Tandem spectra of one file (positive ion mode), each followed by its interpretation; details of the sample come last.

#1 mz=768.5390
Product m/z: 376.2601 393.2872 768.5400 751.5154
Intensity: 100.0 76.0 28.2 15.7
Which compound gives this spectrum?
Tentatively CC(C)(C)C(=O)Nc1cc(NC(=O)C(C)(C)C)cc(NC(=O)C(C)(C)C)c1 (C21H33N3O3, [2M+NH4]+). Another ion of the same compound would help confirm this. Retention time: 43 s.

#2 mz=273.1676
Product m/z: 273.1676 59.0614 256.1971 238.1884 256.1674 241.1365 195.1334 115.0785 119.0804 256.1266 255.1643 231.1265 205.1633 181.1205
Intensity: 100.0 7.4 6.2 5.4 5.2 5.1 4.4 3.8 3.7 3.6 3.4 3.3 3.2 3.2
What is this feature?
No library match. No formula scored well. Fragments with one fitting formula: 59.0614 C2H7N2+. Retention time: 29 s.

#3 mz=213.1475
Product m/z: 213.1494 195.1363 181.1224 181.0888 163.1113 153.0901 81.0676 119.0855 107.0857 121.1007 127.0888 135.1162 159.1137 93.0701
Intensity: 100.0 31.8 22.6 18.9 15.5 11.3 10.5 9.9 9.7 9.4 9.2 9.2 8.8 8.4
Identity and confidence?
Best ion formula, uncertain: C12H21O3+. Retention time: 29 s.

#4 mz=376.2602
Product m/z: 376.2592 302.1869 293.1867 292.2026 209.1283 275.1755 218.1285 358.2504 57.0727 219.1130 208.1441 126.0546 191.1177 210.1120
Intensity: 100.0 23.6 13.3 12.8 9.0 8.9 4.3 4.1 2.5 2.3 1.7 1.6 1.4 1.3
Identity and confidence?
Tentatively CC(C)(C)C(=O)Nc1cc(NC(=O)C(C)(C)C)cc(NC(=O)C(C)(C)C)c1 (C21H33N3O3, [M+H]+). Class: Benzene and substituted derivatives. Retention time: 31 s.
Possible structures for C21H33N3O3 [M+H]+ (probability): CC(C)(C)C(=O)Nc1cc(NC(=O)C(C)(C)C)cc(NC(=O)C(C)(C)C)c1 70% | something else 30%

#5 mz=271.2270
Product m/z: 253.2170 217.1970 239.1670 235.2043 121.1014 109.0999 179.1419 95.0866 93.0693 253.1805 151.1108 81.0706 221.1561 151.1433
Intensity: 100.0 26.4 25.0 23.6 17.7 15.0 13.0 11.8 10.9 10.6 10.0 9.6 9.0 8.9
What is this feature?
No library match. Tentative formulas, best first: C16H31O3+ (53% of fragment height). Mass differences fit H2O to 253.2170. Fragments with one fitting formula: 95.0866 C7H11+, 81.0706 C6H9+. Retention time: 44 s.

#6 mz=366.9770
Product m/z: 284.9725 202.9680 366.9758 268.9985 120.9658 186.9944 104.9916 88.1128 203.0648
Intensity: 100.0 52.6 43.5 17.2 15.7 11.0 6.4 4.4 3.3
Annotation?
Reads as inorganic or metal-containing ion. Retention time: 24 s.

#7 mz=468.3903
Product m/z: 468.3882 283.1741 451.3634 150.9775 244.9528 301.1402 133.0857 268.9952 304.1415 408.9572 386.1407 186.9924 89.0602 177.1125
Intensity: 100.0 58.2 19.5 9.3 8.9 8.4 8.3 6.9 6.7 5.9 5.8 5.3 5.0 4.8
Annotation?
Tentatively Hexaethylene glycol monododecyl ether, CCCCCCCCCCCCOCCOCCOCCOCCOCCOCCO or a related isomer (C24H50O7, [M+NH4]+). Class: Organooxygen compounds. Retention time: 22 s.
Possible structures for C24H50O7 [M+NH4]+ (probability): Hexaethylene glycol monododecyl ether, CCCCCCCCCCCCOCCOCCOCCOCCOCCOCCO 42% | CC(C)CC(C)CC(CC(C)C)OCCOCCOCCOCCOCCOCCO 6% | CC(C)CC(C)CC(OCCOCCOCCOCCOCCOCCO)C(C)(C)C 3% | something else 49%

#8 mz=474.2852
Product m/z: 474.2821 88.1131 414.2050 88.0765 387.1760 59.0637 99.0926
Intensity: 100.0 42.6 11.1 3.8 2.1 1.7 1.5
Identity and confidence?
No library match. Tentative formulas, best first: C27H40NO6+ (68% of fragment height). Fragments with one fitting formula: 88.1131 C5H14N+, 88.0765 C4H10NO+. Retention time: 30 s.

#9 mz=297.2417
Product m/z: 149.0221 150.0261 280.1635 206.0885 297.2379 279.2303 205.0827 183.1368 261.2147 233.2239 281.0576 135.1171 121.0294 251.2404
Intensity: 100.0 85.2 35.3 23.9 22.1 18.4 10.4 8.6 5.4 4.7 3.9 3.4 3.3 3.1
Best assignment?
Best ion formula, uncertain: C18H33O3+. Another ion of the same compound would help confirm this. Much of the strong signal is not assigned to this ion. Retention time: 52 s.

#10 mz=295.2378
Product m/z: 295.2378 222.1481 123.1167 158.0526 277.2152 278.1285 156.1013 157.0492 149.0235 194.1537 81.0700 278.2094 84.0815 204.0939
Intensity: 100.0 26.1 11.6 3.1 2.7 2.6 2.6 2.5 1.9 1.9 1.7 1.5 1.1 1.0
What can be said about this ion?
C17H31N2O2+; most likely C17H30N2O2 as [M+H]+. No structure assigned. Retention time: 27 s.

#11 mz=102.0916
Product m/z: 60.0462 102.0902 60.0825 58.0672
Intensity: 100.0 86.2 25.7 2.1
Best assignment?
Best ion formula, uncertain: C5H12NO+. Retention time: 21 s.

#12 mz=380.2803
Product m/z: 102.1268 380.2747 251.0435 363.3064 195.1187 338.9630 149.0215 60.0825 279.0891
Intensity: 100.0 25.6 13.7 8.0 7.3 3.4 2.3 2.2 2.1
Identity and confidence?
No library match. Tentative formulas, best first: C22H38NO4+ (32% of fragment height). Fragments with one fitting formula: 102.1268 C6H16N+. Retention time: 12 s.

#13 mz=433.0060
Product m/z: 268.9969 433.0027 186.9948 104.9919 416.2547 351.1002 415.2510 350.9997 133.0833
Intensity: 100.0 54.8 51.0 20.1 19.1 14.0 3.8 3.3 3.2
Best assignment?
Probably not a sample metabolite as such: salt cluster ion, C10H15O10Na6+. Retention time: 24 s.

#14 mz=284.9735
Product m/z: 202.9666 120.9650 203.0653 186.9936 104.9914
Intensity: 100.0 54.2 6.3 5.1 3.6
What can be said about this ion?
Reads as inorganic or metal-containing ion. Retention time: 24 s.

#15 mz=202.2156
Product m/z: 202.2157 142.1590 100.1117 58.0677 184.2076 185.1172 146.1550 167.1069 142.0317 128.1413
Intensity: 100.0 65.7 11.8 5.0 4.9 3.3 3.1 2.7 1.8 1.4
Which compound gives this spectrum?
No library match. Tentative formulas, best first: C12H28NO+ (42% of fragment height). Top candidate: [M+H]+ of C12H27NO. Fragments with one fitting formula: 142.1590 C9H20N+, 100.1117 C6H14N+. Retention time: 29 s.

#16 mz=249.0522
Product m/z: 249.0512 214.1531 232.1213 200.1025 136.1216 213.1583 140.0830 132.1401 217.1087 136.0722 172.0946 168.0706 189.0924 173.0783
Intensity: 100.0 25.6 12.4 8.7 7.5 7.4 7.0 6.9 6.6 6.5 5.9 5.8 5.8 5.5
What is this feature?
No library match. No formula scored well. Retention time: 27 s.

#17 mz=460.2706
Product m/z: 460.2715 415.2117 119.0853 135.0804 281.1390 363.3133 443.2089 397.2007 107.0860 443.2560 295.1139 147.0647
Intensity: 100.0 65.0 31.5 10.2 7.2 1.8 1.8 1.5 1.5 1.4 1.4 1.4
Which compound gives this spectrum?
Best ion formula, uncertain: C26H38NO6+. Retention time: 45 s.

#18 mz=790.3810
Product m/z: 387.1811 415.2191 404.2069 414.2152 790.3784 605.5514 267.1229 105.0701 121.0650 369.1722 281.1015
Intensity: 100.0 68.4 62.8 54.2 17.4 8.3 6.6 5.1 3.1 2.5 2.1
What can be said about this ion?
C44H56NO12+; most likely C22H26O6 as [2M+NH4]+. No structure assigned. Another ion of the same compound would help confirm this. Retention time: 31 s.

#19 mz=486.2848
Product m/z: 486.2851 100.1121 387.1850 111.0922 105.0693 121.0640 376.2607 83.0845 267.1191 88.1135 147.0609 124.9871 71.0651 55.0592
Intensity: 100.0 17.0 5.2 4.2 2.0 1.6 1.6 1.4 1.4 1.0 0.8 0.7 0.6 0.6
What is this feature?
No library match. No formula scored well. Fragments with one fitting formula: 111.0922 C6H11N2+, 105.0693 C8H9+, 100.1121 C6H14N+. Retention time: 30 s.

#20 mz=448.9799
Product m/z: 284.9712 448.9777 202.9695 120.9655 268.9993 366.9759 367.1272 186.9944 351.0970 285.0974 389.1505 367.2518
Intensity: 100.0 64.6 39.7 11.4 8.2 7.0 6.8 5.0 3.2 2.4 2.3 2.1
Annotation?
Reads as inorganic or metal-containing ion. Retention time: 25 s.

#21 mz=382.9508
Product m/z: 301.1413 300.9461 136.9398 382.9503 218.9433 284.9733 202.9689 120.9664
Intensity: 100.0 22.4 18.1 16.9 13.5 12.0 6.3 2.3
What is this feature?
Reads as inorganic or metal-containing ion. Retention time: 24 s.

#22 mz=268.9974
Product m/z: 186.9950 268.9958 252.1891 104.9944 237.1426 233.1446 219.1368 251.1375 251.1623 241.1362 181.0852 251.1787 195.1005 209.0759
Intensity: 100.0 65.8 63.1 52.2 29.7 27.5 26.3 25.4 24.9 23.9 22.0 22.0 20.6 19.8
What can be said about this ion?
Probably not a sample metabolite as such: salt cluster ion, C6H9O6Na4+. A better scan would help confirm this. Retention time: 27 s.

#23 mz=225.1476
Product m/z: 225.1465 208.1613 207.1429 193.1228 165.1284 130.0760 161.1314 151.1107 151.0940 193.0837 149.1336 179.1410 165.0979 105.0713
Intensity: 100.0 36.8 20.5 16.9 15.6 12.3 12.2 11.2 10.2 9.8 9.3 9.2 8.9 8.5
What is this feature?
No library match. No formula scored well. Mass differences fit CH2O2 to 179.1410, CH2O2 + H2O to 161.1314. Fragments with one fitting formula: 165.1284 C11H17O+. Retention time: 29 s.

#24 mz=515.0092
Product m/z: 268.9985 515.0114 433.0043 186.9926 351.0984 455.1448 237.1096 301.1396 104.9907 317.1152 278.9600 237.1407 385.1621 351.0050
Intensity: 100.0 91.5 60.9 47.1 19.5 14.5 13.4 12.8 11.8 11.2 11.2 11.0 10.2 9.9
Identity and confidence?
Probably not a sample metabolite as such: salt cluster ion, C12H18O12Na7+. Retention time: 25 s.

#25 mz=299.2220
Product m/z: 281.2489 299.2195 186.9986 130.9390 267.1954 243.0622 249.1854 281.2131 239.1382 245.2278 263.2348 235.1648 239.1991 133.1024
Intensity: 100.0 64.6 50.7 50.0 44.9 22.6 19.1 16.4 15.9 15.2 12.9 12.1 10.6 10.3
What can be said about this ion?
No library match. No formula scored well. Mass differences fit CH4O to 267.1954. Retention time: 52 s.

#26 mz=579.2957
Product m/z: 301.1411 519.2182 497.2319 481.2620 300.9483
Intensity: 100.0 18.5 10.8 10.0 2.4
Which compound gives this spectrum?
Best ion formula, uncertain: C32H44NaO8+. A better scan would help confirm this. Retention time: 22 s.

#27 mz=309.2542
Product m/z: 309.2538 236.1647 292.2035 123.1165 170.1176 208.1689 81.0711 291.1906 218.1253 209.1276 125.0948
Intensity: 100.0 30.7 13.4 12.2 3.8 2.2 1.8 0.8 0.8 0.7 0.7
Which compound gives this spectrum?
Best ion formula, uncertain: C18H33N2O2+. Retention time: 28 s.

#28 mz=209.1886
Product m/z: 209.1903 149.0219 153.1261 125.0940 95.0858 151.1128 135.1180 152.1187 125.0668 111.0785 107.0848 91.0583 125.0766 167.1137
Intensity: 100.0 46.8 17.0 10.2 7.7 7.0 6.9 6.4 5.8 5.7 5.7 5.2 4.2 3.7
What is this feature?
Best ion formula, uncertain: C14H25O+. A better scan would help confirm this. Retention time: 51 s.

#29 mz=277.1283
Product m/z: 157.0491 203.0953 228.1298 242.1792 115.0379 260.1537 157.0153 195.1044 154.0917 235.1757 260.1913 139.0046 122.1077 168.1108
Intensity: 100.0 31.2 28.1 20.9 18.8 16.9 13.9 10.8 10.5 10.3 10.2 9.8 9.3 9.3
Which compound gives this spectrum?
Tentatively Triethyl citrate, CCOC(=O)CC(O)(CC(=O)OCC)C(=O)OCC (C12H20O7, [M+H]+). Retention time: 29 s.

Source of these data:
Species: Mus musculus
Genotype: RAGE knockout
Treatment: palmitate + oleate
Material: macrophages
Method: QTOF positive mode
Dataset: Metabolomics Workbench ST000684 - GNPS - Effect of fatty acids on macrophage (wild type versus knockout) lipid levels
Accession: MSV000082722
